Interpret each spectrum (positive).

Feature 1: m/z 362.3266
>70%	327.290 [C20H39O3+]
30-70%	345.300 [C20H41O4+]
10-30%	253.252 [C17H33O+], 362.326 [C20H44NO4+ precursor]
<10%	271.263 [C17H35O2+]
Annotation: Likely the lipid MG 17:0 (C20H40O4, [M+NH4]+). Estimated probability 0.83. tR 3.2 min.

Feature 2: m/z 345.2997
>70%	327.289 [C20H39O3+]
30-70%	345.299 [C20H41O4+ precursor]
10-30%	253.252 [C17H33O+]
<10%	328.083, 285.168, 271.261, 95.086 [C7H11+], 57.072, 71.087
Annotation: Tentatively the lipid MG 17:0 (C20H40O4, [M+H]+). Estimated probability 0.62. tR 3.2 min.

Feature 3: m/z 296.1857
>70%	149.023 [C8H5O3+]
10-30%	279.159 [C16H23O4+], 205.086
Annotation: [M+NH4]+ of C16H22O4; probably Dibutyl phthalate, CCCCOC(=O)c1ccccc1C(=O)OCCCC or a near isomer. Class: Benzene and substituted derivatives. Estimated probability 0.90. tR 3.3 min.
Structure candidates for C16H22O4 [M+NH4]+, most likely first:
- Dibutyl phthalate, CCCCOC(=O)c1ccccc1C(=O)OCCCC, p=45%
- Diisobutyl phthalate, CC(C)COC(=O)c1ccccc1C(=O)OCC(C)C, p=3%
- something else, p=52%

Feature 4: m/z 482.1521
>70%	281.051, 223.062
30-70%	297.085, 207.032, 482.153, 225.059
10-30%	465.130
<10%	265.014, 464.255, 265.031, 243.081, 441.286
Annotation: Likely siloxane background ion. Estimated probability 0.95. tR 3.4 min.

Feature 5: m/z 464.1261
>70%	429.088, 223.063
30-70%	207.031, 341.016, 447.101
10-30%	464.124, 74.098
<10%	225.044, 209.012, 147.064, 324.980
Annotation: Likely siloxane background ion. Estimated probability 0.95. tR 3.4 min.

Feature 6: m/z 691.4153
>70%	413.266 [C24H38NaO4+]
10-30%	301.141 [C16H22NaO4+], 691.417 [C40H60NaO8+ precursor]
Annotation: Ion formula probably C40H60NaO8+. Estimated probability 0.63. tR 3.5 min.

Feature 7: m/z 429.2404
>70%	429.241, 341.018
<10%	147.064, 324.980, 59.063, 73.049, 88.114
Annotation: Likely siloxane background ion. Estimated probability 0.95. tR 3.6 min.

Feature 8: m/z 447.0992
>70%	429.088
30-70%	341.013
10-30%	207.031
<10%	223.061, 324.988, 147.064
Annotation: Likely siloxane background ion. Estimated probability 0.95. tR 3.6 min.

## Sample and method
Sample: method: QTOF positive mode; material: lipid standards; run type: standard
Title: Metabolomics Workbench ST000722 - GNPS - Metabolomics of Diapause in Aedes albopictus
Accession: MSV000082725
